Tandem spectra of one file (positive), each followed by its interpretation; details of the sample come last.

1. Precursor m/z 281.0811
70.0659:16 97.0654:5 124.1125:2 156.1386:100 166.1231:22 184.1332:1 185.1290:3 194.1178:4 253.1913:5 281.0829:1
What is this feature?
Low-mass fragments fit 70.0659 C4H8N+. Retention time: 10.0 min.

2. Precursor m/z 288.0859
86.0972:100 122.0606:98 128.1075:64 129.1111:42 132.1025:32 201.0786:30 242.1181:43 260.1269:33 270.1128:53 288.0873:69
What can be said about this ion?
Ion C15H14NO5+, likely [M+H]+ of C15H13NO5; structure open. Retention time: 10.0 min.

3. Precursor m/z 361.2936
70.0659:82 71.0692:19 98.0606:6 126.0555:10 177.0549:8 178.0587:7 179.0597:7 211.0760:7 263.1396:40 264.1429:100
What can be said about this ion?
Low-mass fragments fit 126.0555 C6H8NO2+, 98.0606 C5H8NO+, 70.0659 C4H8N+. Retention time: 10.0 min.

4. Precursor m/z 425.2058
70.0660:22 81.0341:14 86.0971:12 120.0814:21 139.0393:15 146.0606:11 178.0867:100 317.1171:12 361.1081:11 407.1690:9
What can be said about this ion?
Low-mass fragments fit 139.0393 C7H7O3+, 120.0814 C8H10N+, 86.0971 C5H12N+, 81.0341 C5H5O+. Ranked ion formulas (unconfirmed): C16H33N4O7S+ (score 0.09, explains 72%). Retention time: 10.0 min.

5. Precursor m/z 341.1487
86.0972:53[C5H12N+] 98.9849:41 120.0813:38[C8H10N+] 151.0393:31[C8H7O3+] 154.1230:34[C9H16NO+] 182.0822:100[C9H12NO3+] 182.1179:54[C10H16NO2+] 265.0865:30[C17H13O3+ loss of C2H8N2O] 295.1672:40 297.1471:81
Identity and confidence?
Ion formula probably C19H21N2O4+. Retention time: 10.0 min.

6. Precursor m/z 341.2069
86.0972:61[C5H12N+] 98.9848:39 120.0813:39[C8H10N+] 151.0393:40[C8H7O3+] 154.1231:41[C9H16NO+] 182.0822:100[C9H12NO3+] 182.1183:72[C10H16NO2+] 265.0876:45 295.1663:50[C15H23N2O4+ loss of C2H6O] 297.1462:94[C14H21N2O5+ loss of C3H8]
What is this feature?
Ion C17H29N2O5+, likely [M+H]+ of C17H28N2O5; structure open. Retention time: 10.0 min.

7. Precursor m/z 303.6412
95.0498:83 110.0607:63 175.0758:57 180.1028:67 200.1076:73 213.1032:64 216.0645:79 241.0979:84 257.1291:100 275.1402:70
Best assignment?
Low-mass fragments fit 95.0498 C6H7O+. Retention time: 10.0 min.

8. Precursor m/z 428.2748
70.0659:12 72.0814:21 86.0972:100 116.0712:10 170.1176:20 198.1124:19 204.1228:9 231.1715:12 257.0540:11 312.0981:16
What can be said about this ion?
Low-mass fragments fit 116.0712 C5H10NO2+, 86.0972 C5H12N+, 72.0814 C4H10N+, 70.0659 C4H8N+. Ranked ion formulas (unconfirmed): C21H38N3O6+ (score 0.15, explains 51%). Retention time: 10.0 min.

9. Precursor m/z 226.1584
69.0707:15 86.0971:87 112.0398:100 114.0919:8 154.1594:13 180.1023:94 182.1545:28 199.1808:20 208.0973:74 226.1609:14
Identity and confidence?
Low-mass fragments fit 86.0971 C5H12N+, 69.0707 C5H9+. Retention time: 10.0 min.

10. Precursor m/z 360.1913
70.0659:67[C4H8N+] 98.0607:5[C5H8NO+] 126.0554:10[C6H8NO2+] 165.1027:4 177.0551:11[C10H9O3+] 178.0586:11 195.1132:5[C10H15N2O2+] 263.1395:100[C14H19N2O3+ loss of C5H7NO] 264.1425:4 360.1917:20[C19H26N3O4+ (precursor)]
What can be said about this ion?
[M+H]+ of C19H25N3O4; a weak lead is Pro-Pro-Phe, O=C(O)C(Cc1ccccc1)NC(=O)C1CCCN1C(=O)C1CCCN1 or something close to it. Class: Polypeptides. Retention time: 10.0 min.
Ranked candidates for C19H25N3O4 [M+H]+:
- Pro-Pro-Phe, O=C(O)C(Cc1ccccc1)NC(=O)C1CCCN1C(=O)C1CCCN1, p=33%
- Pro-Phe-Pro, O=C(NC(Cc1ccccc1)C(=O)N1CCCC1C(=O)O)C1CCCN1, p=4%
- not listed, p=63%

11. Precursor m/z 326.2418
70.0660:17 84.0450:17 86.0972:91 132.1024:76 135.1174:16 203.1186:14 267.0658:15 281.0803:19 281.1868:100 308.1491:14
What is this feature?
Low-mass fragments fit 132.1024 C6H14NO2+, 86.0972 C5H12N+, 84.0450 C4H6NO+. Retention time: 10.0 min.

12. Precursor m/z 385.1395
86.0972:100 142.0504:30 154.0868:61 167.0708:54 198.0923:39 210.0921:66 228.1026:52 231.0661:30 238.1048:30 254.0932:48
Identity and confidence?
Low-mass fragments fit 154.0868 C8H12NO2+, 142.0504 C6H8NO3+, 86.0972 C5H12N+. Ranked ion formulas (unconfirmed): C20H21N2O6+ (score 0.26, explains 78%). Retention time: 10.0 min.

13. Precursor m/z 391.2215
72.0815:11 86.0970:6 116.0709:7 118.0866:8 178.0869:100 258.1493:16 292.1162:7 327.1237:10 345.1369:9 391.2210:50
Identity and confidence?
Low-mass fragments fit 118.0866 C5H12NO2+, 116.0709 C5H10NO2+, 86.0970 C5H12N+, 72.0815 C4H10N+. Ranked ion formulas (unconfirmed): C21H31N2O5+ (score 0.12, explains 74%). Retention time: 10.0 min.

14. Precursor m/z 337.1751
72.0816:82[C4H10N+] 95.0494:26[C6H7O+] 96.0451:32[C5H6NO+] 109.0292:31[C6H5O2+] 176.1070:53[C11H14NO+] 212.1068:27 220.1334:100[C13H18NO2+] 221.1301:42[C12H17N2O2+] 291.1357:26[C15H19N2O4+ loss of C2H6O] 305.0832:48
What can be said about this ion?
Ion formula probably C17H25N2O5+. This ion alone may not settle the call. Retention time: 10.0 min.

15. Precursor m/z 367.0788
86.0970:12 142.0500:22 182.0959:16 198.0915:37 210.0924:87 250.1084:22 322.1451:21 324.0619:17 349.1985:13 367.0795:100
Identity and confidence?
Low-mass fragments fit 142.0500 C6H8NO3+, 86.0970 C5H12N+. Retention time: 10.0 min.

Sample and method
Source given for the study: cereal vinegar sediment (food)
Instrument: Q Exactive HF-X
Method: positive mode, HSS T3, Q Exactive HF-X
Material: cereal vinegar sediment
Extract: 80% methanol
Data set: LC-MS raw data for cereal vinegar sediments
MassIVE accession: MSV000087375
